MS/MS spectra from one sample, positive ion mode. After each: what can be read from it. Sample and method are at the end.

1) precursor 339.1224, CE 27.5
339.1226=100.0 "precursor", 311.1273=96.7, 307.0959=32.7, 137.0596=23.6 "C8H9O2+", 219.0802=23.2 "C16H11O+", 264.0778=22.9 "C17H12O3+•", 235.0751=22.8 "C16H11O2+", 279.1006=21.3, 251.1063=20.6 "C17H15O2+ (loss of C3H4O3)", 281.0808=19.7 "C17H13O4+ (loss of C3H6O)", 236.0826=19.6, 321.1123=15.7 "C20H17O4+ (loss of H2O)", 265.0855=15.6 "C17H13O3+ (loss of C3H6O2)", 247.0750=14.3 "C17H11O2+ (loss of C3H8O3)", 218.0722=12.9 "C16H10O+•", 221.0595=12.9 "C15H9O2+", 263.0700=12.4 "C17H11O3+ (loss of C3H8O2)", 207.0800=11.0 "C15H11O+", 261.0909=10.1 "C18H13O2+ (loss of C2H6O3)", 249.0908=9.8 "C17H13O2+ (loss of C3H6O3)", 191.0848=9.3, 278.0934=9.1
The ion is C20H19O5+. Estimated probability 1.00.

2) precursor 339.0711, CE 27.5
203.0338=100.0 "C11H7O4+", 163.0389=99.3 "C9H7O3+", 147.0439=52.4 "C9H7O2+", 130.0499=23.6, 135.0441=22.3 "C8H7O2+", 166.1227=18.5, 210.1487=16.7, 231.0286=14.5 "C12H7O5+", 152.0705=10.2, 136.0757=9.6, 177.0744=9.5, 164.0701=9.3, 85.0290=8.8 "C4H5O2+", 119.0492=8.1 "C8H7O+", 279.0496=8.1 "C13H11O7+ (loss of C2H4O2)", 261.0398=7.6 "C13H9O6+ (loss of C2H6O3)", 91.0548=7.4 "C7H7+", 145.0283=6.9 "C9H5O2+", 176.0702=6.1, 84.0451=6.0, 303.1348=5.4, 89.0391=5.1 "C7H5+"
C15H15O9+; most likely C15H14O9 as [M+H]+. No structure assigned. Estimated probability 0.78.

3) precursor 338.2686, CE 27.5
320.2582=100.0 "C20H34NO2+ (loss of H2O)", 62.0608=94.2 "C2H8NO+", 240.1956=29.8 "C14H26NO2+ (loss of C6H10O)", 71.0863=26.7 "C5H11+", 338.2690=18.9 "precursor", 222.1852=18.6 "C14H24NO+", 81.0704=18.0 "C6H9+", 99.0809=17.4 "C6H11O+", 93.0704=15.6 "C7H9+", 79.0549=14.0 "C6H7+", 95.0860=13.0 "C7H11+", 67.0550=12.4 "C5H7+", 179.1430=11.1 "C12H19O+", 91.0546=8.5 "C7H7+", 105.0702=7.9 "C8H9+", 107.0859=7.7 "C8H11+", 55.0551=7.4 "C4H7+", 151.1113=6.4 "C10H15O+", 119.0859=6.1 "C9H11+", 135.1171=5.7 "C10H15+", 121.1013=5.6 "C9H13+", 277.2161=5.3 "C18H29O2+ (loss of C2H7NO)"
Probably NAE 18:3;O, C20H35NO3, as [M+H]+. Estimated probability 0.81.

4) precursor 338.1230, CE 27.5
130.0651=100.0 "C9H8N+", 176.0705=50.8 "C10H10NO2+", 172.0755=14.0 "C11H10NO+", 85.0290=13.7 "C4H5O2+", 144.0807=11.2 "C10H10N+", 218.0810=8.6 "C12H12NO3+", 97.0288=4.0 "C5H5O2+", 131.0687=3.2, 69.0342=3.0, 302.1027=2.9, 127.0391=2.7, 188.0706=2.4, 274.1056=2.3
Tentatively N-glucopyranosyl indole-3-acetic acid, O=C(O)Cc1cn(C2OC(CO)C(O)C(O)C2O)c2ccccc12 (C16H19NO7, [M+H]+). Estimated probability 0.67.
Ranked candidates for C16H19NO7 [M+H]+: N-glucopyranosyl indole-3-acetic acid, O=C(O)Cc1cn(C2OC(CO)C(O)C(O)C2O)c2ccccc12 (0.67); something else (0.33)

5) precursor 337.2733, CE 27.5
81.0705=100.0 "C6H9+", 337.2734=98.1 "precursor", 67.0550=91.9 "C5H7+", 95.0860=82.5 "C7H11+", 69.0706=47.7 "C5H9+", 55.0550=44.3 "C4H7+", 109.1015=26.7 "C8H13+", 57.0343=25.9 "C3H5O+", 83.0861=25.0 "C6H11+", 79.0549=23.3 "C6H7+", 93.0704=23.1 "C7H9+", 97.1016=15.6 "C7H13+", 123.1170=14.4 "C9H15+", 91.0548=14.3 "C7H7+", 121.1014=13.0 "C9H13+", 107.0858=12.7 "C8H11+", 105.0701=12.0 "C8H9+", 119.0857=10.0 "C9H11+", 133.1013=9.0 "C10H13+", 263.2369=8.6 "C18H31O+ (loss of C3H6O2)", 57.0707=7.5 "C4H9+", 135.1167=6.2 "C10H15+"
Probably MG 18:2, C21H38O4, as [M+H-H2O]+. Estimated probability 0.70.

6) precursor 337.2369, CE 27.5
291.1952=100.0 "C18H27O3+ (loss of C2H6O)", 81.0705=37.0 "C6H9+", 67.0550=35.9 "C5H7+", 55.0551=33.6 "C4H7+", 319.2266=30.3 "C20H31O3+ (loss of H2O)", 69.0706=26.3 "C5H9+", 95.0860=22.9 "C7H11+", 79.0548=22.4 "C6H7+", 97.1016=20.5 "C7H13+", 93.0704=19.5 "C7H9+", 107.0858=17.2 "C8H11+", 83.0861=16.8 "C6H11+", 125.0962=16.5 "C8H13O+", 91.0547=16.3 "C7H7+", 105.0702=13.4 "C8H9+", 273.1844=10.3, 119.0857=10.0 "C9H11+", 223.1331=9.0 "C13H19O3+", 109.1015=7.8 "C8H13+", 131.0856=7.7 "C10H11+", 57.0343=7.3 "C3H5O+", 135.0803=6.7 "C9H11O+"
C20H33O4+; most likely C20H32O4 as [M+H]+. No structure assigned. Estimated probability 0.73.

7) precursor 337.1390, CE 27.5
175.0865=100.0 "C10H11N2O+", 116.0497=41.5 "C8H6N+", 157.0760=34.6 "C10H9N2+", 337.1381=24.0 "precursor", 204.0865=20.0 "C8H14NO5+", 148.0754=18.1 "C9H10NO+", 130.0652=13.8 "C9H8N+", 85.0290=11.8 "C4H5O2+", 132.0807=10.3 "C9H10N+", 97.0289=8.3 "C5H5O2+", 294.0524=7.1, 110.0604=6.9 "C6H8NO+", 69.0342=6.5 "C4H5O+", 143.0335=6.4 "C6H7O4+", 176.0568=6.4, 126.0549=6.2 "C6H8NO2+", 70.0659=6.0 "C4H8N+", 113.0235=5.3 "C5H5O3+", 158.0603=5.1 "C10H8NO+", 84.0815=4.9 "C5H10N+", 186.0756=4.8 "C8H12NO4+", 91.0547=4.6 "C7H7+"
Tentative composition C16H21N2O6+. Estimated probability 0.61.

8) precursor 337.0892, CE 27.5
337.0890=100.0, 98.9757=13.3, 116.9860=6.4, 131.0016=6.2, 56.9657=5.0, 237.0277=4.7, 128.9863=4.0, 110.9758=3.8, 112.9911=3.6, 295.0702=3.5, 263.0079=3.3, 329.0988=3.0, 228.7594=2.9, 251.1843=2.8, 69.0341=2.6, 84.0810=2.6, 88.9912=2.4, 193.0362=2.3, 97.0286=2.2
Likely calcium adduct ion: CaC8H22N2O8Na+. Estimated probability 0.59.

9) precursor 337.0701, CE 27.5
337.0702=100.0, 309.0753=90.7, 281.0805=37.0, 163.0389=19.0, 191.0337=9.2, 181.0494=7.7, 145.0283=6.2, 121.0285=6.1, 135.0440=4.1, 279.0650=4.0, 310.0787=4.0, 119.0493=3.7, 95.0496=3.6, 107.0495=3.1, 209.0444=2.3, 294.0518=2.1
C19H13O6+; most likely C19H12O6 as [M+H]+. No structure assigned.

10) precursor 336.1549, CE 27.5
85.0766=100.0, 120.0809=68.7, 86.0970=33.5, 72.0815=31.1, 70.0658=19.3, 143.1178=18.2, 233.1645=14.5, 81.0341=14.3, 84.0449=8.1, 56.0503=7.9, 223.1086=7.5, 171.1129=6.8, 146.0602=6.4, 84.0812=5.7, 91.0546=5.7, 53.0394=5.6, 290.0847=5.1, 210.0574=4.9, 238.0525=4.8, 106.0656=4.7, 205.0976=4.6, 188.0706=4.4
By mass alone: 171.1129 C8H15N2O2+, 143.1178 C7H15N2O+, 120.0809 C8H10N+, 91.0546 C7H7+, 86.0970 C5H12N+, 85.0766 C4H9N2+, 84.0812 C5H10N+, 84.0449 C4H6NO+. Candidate ion formulas, none certain: C16H22N3O5+, score 0.32.

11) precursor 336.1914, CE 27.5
120.0809=100.0 "C8H10N+", 177.1022=52.5 "C10H13N2O+", 86.0970=14.4 "C5H12N+", 205.0973=9.7 "C11H13N2O2+", 132.1019=5.3 "C6H14NO2+", 121.0843=2.6, 178.1056=2.0
C17H26N3O4+; most likely C17H25N3O4 as [M+H]+. No structure assigned. Estimated probability 1.00.
Ranked candidates for C17H25N3O4 [M+H]+: Gly-Phe-Leu, CC(C)CC(NC(=O)C(Cc1ccccc1)NC(=O)CN)C(=O)O (0.20); Gly-Phe-Ile, CCC(C)C(NC(=O)C(Cc1ccccc1)NC(=O)CN)C(=O)O (0.06); Phe-Gly-Leu, CC(C)CC(NC(=O)CNC(=O)C(N)Cc1ccccc1)C(=O)O (0.03); something else (0.71)

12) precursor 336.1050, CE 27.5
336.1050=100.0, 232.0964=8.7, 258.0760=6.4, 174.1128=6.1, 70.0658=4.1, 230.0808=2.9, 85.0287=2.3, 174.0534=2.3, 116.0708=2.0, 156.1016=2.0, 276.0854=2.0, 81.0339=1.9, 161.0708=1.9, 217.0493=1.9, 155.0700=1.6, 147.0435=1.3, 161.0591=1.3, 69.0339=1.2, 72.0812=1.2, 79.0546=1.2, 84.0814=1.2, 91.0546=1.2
Neutral losses: C2H4O2 to 276.0854, C6H10O5 to 174.0534. By mass alone: 174.1128 C8H16NO3+, 116.0708 C5H10NO2+, 91.0546 C7H7+, 85.0287 C4H5O2+, 84.0814 C5H10N+, 81.0339 C5H5O+, 79.0546 C6H7+, 72.0812 C4H10N+, 69.0339 C4H5O+.

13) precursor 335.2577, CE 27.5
335.2581=100.0 "precursor", 67.0550=93.8 "C5H7+", 81.0705=73.6 "C6H9+", 95.0860=63.3 "C7H11+", 93.0704=47.7 "C7H9+", 79.0549=38.2 "C6H7+", 57.0344=26.1 "C3H5O+", 109.1013=23.0 "C8H13+", 55.0550=22.7 "C4H7+", 91.0548=22.4 "C7H7+", 107.0858=20.2 "C8H11+", 69.0706=18.8 "C5H9+", 121.1016=18.8 "C9H13+", 135.1168=16.8 "C10H15+", 105.0700=12.6 "C8H9+", 261.2218=12.6 "C18H29O+ (loss of C3H6O2)", 119.0855=9.7 "C9H11+", 83.0860=7.8 "C6H11+", 123.1171=7.5 "C9H15+", 145.1009=7.5 "C11H13+", 159.1169=7.0 "C12H15+", 131.0851=6.8 "C10H11+"
A weak lead: MG 18:3, C21H36O4, [M+H-H2O]+. Estimated probability 0.60.

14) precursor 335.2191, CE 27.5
335.2188=100.0 "precursor", 67.0550=32.4 "C5H7+", 81.0705=32.3 "C6H9+", 95.0860=27.9 "C7H11+", 93.0703=22.0 "C7H9+", 79.0549=20.9 "C6H7+", 107.0860=14.8 "C8H11+", 121.1014=11.9 "C9H13+", 69.0707=11.4 "C5H9+", 91.0547=11.2 "C7H7+", 55.0550=10.7 "C4H7+", 57.0344=9.8 "C3H5O+", 109.1016=9.6 "C8H13+", 105.0703=8.5 "C8H9+", 119.0856=7.8 "C9H11+", 135.1170=7.0 "C10H15+", 318.2428=6.2, 133.1011=5.9 "C10H13+", 147.1171=5.7 "C11H15+", 206.1542=5.6, 131.0853=5.5 "C10H11+", 83.0861=4.7 "C6H11+"
C18H32NaO4+; most likely C18H32O4 as [M+Na]+. No structure assigned. Estimated probability 0.76.

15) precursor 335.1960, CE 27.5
120.0809=100.0 "C8H10N+", 180.1018=49.5 "C10H14NO2+", 86.0970=34.0 "C5H12N+", 128.1070=13.9 "C7H14NO+", 229.2356=6.6, 121.0648=4.4 "C8H9O+", 156.1019=3.7, 103.0547=3.6, 121.0844=3.4, 70.0658=3.3, 163.0754=2.3, 88.0763=2.0, 181.1050=2.0
Tentatively COC(=O)C(Cc1ccccc1)NC(=O)C(CC(C)C)NC(C)=O or a related isomer (C18H26N2O4, [M+H]+). Class: Carboxylic acids and derivatives. Estimated probability 0.62.
Ranked candidates for C18H26N2O4 [M+H]+: COC(=O)C(Cc1ccccc1)NC(=O)C(CC(C)C)NC(C)=O (0.62); something else (0.38)

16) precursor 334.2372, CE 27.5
334.2371=100.0 "precursor", 272.2006=11.5 "C18H26NO+ (loss of C2H6O2)", 190.1224=10.8 "C12H16NO+", 162.0912=7.2 "C10H12NO+", 176.1068=5.0 "C11H14NO+", 118.0652=4.6 "C8H8N+", 146.0963=3.5 "C10H12N+", 132.0807=2.4 "C9H10N+", 160.1119=2.3 "C11H14N+", 244.2056=2.1 "C17H26N+ (loss of C3H6O3)", 131.0729=1.7 "C9H9N+•", 290.2110=1.7, 204.1380=1.6 "C13H18NO+", 106.0653=1.4 "C7H8N+", 177.1145=0.9, 273.2029=0.8, 117.0574=0.7, 130.0649=0.7 "C9H8N+", 134.0961=0.6 "C9H12N+", 144.0809=0.6 "C10H10N+", 174.1279=0.6 "C12H16N+", 316.2264=0.6
C20H32NO3+; most likely C20H31NO3 as [M+H]+. No structure assigned. Estimated probability 0.84.

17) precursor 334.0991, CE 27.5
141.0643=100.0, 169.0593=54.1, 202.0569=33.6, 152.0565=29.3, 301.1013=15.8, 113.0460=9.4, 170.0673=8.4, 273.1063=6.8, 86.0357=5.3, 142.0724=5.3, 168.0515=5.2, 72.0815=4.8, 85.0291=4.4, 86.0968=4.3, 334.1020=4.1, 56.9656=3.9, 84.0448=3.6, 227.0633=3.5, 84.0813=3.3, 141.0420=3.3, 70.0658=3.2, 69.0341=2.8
Neutral losses: C5H8O4 to 202.0569.

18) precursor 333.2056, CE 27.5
291.1449=100.0, 287.2004=69.6 "C19H27O2+ (loss of CH2O2)", 269.1900=68.3 "C19H25O+ (loss of CH2O2 + H2O)", 315.1953=57.3 "C20H27O3+ (loss of H2O)", 302.1245=54.6, 259.1189=51.8, 245.0917=29.8, 109.1015=27.6 "C8H13+", 137.0959=26.1 "C9H13O+", 241.1951=25.0 "C18H25+ (loss of C2H4O4)", 81.0705=18.8 "C6H9+", 333.2060=18.1 "precursor", 132.0443=16.8, 95.0859=16.2 "C7H11+", 259.2069=13.6 "C18H27O+ (loss of C2H2O3)", 111.0554=13.2, 191.1060=12.5, 119.0856=12.3 "C9H11+", 91.0548=12.1 "C7H7+", 93.0703=11.5 "C7H9+", 67.0550=11.3 "C5H7+", 187.1121=11.3 "C13H15O+"
C20H29O4+; most likely C20H28O4 as [M+H]+. No structure assigned. Estimated probability 0.82.

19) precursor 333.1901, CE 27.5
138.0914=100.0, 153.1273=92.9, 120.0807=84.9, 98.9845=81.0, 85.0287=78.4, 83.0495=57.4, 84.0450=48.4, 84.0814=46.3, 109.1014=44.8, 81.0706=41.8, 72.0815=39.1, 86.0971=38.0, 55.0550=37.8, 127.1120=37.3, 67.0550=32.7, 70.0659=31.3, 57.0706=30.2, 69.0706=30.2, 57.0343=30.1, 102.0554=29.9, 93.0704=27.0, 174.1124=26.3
Neutral losses: C6H12O6 to 153.1273. By mass alone: 174.1124 C8H16NO3+, 153.1273 C10H17O+, 138.0914 C8H12NO+, 127.1120 C8H15O+, 120.0807 C8H10N+, 109.1014 C8H13+, 102.0554 C4H8NO2+, 93.0704 C7H9+, 86.0971 C5H12N+, 85.0287 C4H5O2+, 84.0450 C4H6NO+, 83.0495 C5H7O+.

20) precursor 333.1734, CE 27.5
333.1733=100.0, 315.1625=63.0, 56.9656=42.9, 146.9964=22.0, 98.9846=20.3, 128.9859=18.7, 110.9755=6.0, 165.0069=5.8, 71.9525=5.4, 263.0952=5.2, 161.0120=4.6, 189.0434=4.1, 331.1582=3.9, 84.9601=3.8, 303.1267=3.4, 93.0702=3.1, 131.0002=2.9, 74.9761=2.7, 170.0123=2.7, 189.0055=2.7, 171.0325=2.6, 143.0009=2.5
Likely calcium adduct ion: CaC18H29O3+. Estimated probability 0.52.

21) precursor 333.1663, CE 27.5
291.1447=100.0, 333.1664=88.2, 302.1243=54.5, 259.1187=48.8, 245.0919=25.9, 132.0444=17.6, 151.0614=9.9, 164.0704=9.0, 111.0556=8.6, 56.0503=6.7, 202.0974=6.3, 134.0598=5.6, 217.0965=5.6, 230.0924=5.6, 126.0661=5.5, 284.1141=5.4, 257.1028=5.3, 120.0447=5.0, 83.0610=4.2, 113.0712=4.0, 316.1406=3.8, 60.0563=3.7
Tentative composition C15H21N6O3+.

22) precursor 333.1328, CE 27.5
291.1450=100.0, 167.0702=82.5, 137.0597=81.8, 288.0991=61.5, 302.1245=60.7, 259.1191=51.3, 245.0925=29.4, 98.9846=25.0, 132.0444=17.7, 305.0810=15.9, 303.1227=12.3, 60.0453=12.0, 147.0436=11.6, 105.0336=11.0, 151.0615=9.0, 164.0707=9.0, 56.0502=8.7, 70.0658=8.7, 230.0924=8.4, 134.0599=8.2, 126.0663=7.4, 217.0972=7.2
Tentative composition C18H21O6+.

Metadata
Study organism: Passiflora edulis
Mass spectrometer: Q Exactive
Title: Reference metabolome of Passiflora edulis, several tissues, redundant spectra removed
